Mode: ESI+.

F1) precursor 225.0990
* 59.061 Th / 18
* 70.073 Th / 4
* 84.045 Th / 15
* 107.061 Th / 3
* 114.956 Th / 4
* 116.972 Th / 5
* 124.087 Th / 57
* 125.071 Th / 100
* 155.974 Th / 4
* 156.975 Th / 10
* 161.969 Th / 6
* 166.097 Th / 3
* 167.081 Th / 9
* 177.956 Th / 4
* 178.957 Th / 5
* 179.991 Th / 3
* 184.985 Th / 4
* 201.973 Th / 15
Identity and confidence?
Reads as inorganic or metal-containing ion. A better scan would help confirm this. Estimated probability 0.78. RT = 12.1 min

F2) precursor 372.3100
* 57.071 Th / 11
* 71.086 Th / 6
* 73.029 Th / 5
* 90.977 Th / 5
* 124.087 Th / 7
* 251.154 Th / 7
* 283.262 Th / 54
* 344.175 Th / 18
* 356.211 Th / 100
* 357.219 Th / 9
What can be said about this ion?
Best ion formula, uncertain: C21H42NO4+. A better scan would help confirm this. RT = 12.1 min

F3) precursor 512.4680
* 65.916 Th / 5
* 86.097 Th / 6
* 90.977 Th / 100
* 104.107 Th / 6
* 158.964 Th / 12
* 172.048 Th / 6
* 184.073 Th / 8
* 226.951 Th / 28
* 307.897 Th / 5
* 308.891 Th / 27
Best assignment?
Fragments with one fitting formula: 104.107 C5H14NO+, 86.097 C5H12N+. RT = 12.1 min

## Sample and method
Sample origin: Papio
Mass spectrometer: Q Exactive
Preparation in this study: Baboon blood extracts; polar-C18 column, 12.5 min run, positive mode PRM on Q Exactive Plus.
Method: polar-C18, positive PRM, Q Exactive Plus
Material: blood
Project: Massive UTEP BB Pos PRM 04192019
